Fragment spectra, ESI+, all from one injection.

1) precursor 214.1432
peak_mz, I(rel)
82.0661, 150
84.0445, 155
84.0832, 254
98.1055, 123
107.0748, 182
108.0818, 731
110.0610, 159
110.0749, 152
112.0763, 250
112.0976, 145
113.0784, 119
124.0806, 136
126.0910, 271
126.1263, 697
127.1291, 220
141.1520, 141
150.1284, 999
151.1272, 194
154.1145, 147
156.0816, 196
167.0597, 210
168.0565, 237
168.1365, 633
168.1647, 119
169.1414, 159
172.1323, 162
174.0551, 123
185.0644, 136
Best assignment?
Tentative composition C11H20NO3+. RT = 4.3 min.
Peak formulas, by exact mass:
- m/z 82.0661 C5H8N+
- m/z 84.0445 C4H6NO+
- m/z 108.0818 C7H10N+
- m/z 110.0610 C6H8NO+
- m/z 112.0763 C6H10NO+
- m/z 126.0910 C7H12NO+
- m/z 126.1263 C8H16N+
- m/z 150.1284 C10H16N+
- m/z 168.1365 C10H18NO+
- m/z 172.1323 C9H18NO2+

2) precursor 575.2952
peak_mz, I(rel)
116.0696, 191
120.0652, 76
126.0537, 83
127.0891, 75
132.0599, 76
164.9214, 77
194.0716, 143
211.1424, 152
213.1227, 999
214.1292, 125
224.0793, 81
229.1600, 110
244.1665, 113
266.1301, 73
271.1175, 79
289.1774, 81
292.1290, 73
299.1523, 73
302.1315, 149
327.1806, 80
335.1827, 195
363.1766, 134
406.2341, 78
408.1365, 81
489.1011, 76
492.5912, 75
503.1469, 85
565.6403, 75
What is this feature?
By mass alone: 120.0652 C4H10NO3+, 116.0696 C5H10NO2+. RT = 5.2 min

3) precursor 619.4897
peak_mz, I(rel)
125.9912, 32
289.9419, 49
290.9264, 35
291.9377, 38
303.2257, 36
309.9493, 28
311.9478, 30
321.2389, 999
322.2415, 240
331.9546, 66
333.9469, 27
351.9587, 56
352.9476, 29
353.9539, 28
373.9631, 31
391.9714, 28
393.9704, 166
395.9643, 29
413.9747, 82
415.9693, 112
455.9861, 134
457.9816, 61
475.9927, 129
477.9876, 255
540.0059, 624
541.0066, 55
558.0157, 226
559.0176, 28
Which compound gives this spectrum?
Ion formula C36H68NaO6+; adduct and structure open. Some main peaks are unassigned, so the spectrum may be mixed. RT = 6.9 min

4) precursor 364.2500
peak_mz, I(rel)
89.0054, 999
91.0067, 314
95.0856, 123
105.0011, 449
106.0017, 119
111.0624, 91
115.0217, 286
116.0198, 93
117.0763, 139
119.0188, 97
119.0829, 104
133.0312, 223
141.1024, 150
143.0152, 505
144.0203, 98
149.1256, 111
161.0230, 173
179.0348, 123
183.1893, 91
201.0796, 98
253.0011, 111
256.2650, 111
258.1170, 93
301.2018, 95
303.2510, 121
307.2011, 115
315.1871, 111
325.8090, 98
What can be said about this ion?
Tentative composition C18H38NO4S+. Another ion of the same compound would help confirm this. RT = 8.0 min.
Peak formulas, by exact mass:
- m/z 89.0054 C3H5OS+
- m/z 95.0856 C7H11+
- m/z 105.0011 C3H5O2S+
- m/z 115.0217 C5H7OS+
- m/z 133.0312 C5H9O2S+
- m/z 143.0152 C6H7O2S+
- m/z 256.2650 C16H34NO+
- m/z 303.2510 C17H35O4+

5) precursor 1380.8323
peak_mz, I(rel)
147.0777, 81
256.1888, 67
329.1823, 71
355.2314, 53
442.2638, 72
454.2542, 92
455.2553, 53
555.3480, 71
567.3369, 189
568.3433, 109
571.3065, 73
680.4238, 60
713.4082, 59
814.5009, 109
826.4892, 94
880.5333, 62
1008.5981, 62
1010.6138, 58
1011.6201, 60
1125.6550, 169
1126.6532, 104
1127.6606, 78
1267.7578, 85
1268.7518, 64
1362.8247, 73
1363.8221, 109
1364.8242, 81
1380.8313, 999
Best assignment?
Mass differences fit H2O to 1362.8247. RT = 7.0 min

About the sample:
Source given for the study: environmental samples
Acquired on: maXis
Preparation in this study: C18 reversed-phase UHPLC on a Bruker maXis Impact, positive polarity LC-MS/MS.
Sample: material: bacterial isolate; setting: cave
Data set: Cave Bacteria Metabolic Profiling
Repository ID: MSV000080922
